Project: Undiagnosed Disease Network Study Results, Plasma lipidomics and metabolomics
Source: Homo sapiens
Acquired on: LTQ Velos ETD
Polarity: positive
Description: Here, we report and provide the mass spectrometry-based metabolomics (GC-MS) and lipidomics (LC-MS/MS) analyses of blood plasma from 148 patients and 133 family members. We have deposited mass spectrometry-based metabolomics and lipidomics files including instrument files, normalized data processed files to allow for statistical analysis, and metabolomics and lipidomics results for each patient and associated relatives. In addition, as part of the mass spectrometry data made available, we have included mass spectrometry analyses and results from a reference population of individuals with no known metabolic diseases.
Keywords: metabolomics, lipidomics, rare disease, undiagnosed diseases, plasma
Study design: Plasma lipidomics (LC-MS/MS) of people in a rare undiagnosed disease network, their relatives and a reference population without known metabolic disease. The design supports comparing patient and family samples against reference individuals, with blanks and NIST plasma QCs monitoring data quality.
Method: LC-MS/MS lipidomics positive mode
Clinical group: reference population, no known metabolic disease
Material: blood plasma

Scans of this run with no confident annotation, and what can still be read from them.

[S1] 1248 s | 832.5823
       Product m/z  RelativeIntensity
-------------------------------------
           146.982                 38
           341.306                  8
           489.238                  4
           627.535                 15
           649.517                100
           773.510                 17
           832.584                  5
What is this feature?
A weak lead: PC 38:4, C46H84NO8P, [M+Na]+.
Peak formulas, by exact mass: 146.982 = C2H5NaO4P+; 341.306 = C21H41O3+; 489.238 = C25H39NaO6P+; 773.510 = C43H75NaO8P+ loss of C3H9N; 832.584 = precursor

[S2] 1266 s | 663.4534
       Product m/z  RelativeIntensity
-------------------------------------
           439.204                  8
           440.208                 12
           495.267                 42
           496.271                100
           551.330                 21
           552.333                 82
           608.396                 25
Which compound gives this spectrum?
[M+H]+ of C42H63O4P, probably Tris(2,4-di-tert-butylphenyl)phosphate, CC(C)(C)c1ccc(OP(=O)(Oc2ccc(C(C)(C)C)cc2C(C)(C)C)Oc2ccc(C(C)(C)C)cc2C(C)(C)C)c(C(C)(C)C)c1.

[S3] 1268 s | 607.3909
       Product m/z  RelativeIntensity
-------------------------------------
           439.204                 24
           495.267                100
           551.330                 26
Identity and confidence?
Ion C38H56O4P+, likely [M+H]+ of C38H55O4P; structure open. Class: Organic phosphoric acids and derivatives.
Chance of each structure for C38H55O4P [M+H]+: 0.16 CC(C)(C)c1ccc(OP(=O)(Oc2ccc(C(C)(C)C)cc2C(C)(C)C)Oc2ccc(C(C)(C)C)cc2C(C)(C)C)cc1 (in silico); 0.04 (2-tert-butylphenyl) bis(2,4-ditert-butylphenyl) phosphate, CC(C)(C)c1ccc(OP(=O)(Oc2ccccc2C(C)(C)C)Oc2ccc(C(C)(C)C)cc2C(C)(C)C)c(C(C)(C)C)c1; 0.80 not listed
Peak formulas, by exact mass: 439.204 = C26H32O4P+; 495.267 = C30H40O4P+; 551.330 = C34H48O4P+ loss of C4H8

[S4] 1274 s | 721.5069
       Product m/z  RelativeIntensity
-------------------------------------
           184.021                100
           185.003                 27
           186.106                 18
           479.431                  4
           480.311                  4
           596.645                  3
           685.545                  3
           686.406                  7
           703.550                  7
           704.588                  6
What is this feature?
Ion formula probably C38H73O12+. This scan alone may not settle the call.

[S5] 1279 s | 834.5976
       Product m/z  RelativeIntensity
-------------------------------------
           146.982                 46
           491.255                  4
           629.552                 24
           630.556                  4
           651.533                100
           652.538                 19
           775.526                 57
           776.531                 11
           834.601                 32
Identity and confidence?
Ion formula probably C46H86NNaO8P+.
Peak formulas, by exact mass: 146.982 = C2H5NaO4P+; 629.552 = C41H73O4+; 775.526 = C43H77NaO8P+ loss of C3H9N; 834.601 = precursor

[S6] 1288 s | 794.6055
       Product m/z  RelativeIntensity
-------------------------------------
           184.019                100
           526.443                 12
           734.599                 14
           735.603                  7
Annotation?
Ion formula probably C46H85NO7P+. Much of the strong signal is not assigned to this ion.

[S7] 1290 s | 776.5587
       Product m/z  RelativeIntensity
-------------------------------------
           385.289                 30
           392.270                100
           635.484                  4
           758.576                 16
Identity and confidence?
Ion formula probably C45H79NO7P+. Class: Glycerophospholipids. This scan alone may not settle the call.
Peak formulas, by exact mass: 385.289 = C29H37+

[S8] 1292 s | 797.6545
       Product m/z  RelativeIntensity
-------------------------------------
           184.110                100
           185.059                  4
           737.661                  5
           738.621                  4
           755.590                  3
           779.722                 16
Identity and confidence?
Likely the lipid SM 41:3;O2 (C46H89N2O6P, [M+H]+). This scan alone may not settle the call.
Peak formulas, by exact mass: 184.110 = C6H19NO3P+

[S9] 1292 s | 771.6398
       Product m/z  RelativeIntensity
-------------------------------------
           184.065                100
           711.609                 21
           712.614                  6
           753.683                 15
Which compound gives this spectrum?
A weak lead: SM 39:2;O2, C44H87N2O6P, [M+H]+. This scan alone may not settle the call.
Peak formulas, by exact mass: 711.609 = C43H84O5P+ loss of CH4N2O

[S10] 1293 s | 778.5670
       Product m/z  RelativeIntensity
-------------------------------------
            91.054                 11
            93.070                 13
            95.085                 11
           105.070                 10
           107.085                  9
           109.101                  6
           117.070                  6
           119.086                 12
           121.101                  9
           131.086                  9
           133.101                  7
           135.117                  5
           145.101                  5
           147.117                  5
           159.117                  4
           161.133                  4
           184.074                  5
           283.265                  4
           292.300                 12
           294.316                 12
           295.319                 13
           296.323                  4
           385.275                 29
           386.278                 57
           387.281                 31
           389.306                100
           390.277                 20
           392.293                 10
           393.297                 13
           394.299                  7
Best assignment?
Low-mass fragments fit 145.101 C11H13+, 135.117 C10H15+, 133.101 C10H13+, 131.086 C10H11+, 121.101 C9H13+, 119.086 C9H11+, 117.070 C9H9+, 109.101 C8H13+, 107.085 C8H11+, 105.070 C8H9+, 95.085 C7H11+, 93.070 C7H9+, 91.054 C7H7+. No confident formula. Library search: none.

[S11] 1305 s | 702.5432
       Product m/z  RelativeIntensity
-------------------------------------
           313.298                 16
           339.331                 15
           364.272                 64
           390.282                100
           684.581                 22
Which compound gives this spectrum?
Ion formula probably C39H77NO7P+. This scan alone may not settle the call.

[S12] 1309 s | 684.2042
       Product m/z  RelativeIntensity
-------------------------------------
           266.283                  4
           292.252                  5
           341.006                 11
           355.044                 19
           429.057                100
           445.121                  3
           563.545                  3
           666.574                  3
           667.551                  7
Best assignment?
Reads as siloxane background ion. This scan alone may not settle the call.

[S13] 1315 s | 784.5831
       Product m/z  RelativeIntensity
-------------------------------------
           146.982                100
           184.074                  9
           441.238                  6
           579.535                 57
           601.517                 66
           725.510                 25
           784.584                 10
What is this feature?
Ion formula probably C42H84NNaO8P+. Class: Glycerophospholipids.
Peak formulas, by exact mass: 146.982 = C2H5NaO4P+; 441.238 = C21H39NaO6P+; 725.510 = C39H75NaO8P+ loss of C3H9N; 784.584 = precursor

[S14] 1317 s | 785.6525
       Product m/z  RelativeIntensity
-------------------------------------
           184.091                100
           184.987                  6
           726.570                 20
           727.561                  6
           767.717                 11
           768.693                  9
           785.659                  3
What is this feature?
Ion formula probably C45H90N2O6P+. Much of the strong signal is not assigned to this ion.

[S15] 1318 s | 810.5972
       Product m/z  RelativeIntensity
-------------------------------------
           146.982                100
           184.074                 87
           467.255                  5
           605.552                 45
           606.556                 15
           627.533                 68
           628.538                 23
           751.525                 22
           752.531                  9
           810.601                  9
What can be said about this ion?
Composition C44H86NNaO8P+; not identified further. This scan alone may not settle the call.
Peak formulas, by exact mass: 146.982 = C2H5NaO4P+; 467.255 = C23H41NaO6P+; 605.552 = C39H73O4+; 751.525 = C41H77NaO8P+ loss of C3H9N; 810.601 = precursor

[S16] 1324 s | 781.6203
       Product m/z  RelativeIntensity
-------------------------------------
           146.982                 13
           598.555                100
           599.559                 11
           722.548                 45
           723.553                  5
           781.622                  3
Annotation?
Ion C43H87N2NaO6P+, likely [M+Na]+ of C43H87N2O6P; structure open. Class: Sphingolipids.
Peak formulas, by exact mass: 146.982 = C2H5NaO4P+; 722.548 = C40H78NNaO6P+ loss of C3H9N; 781.622 = precursor
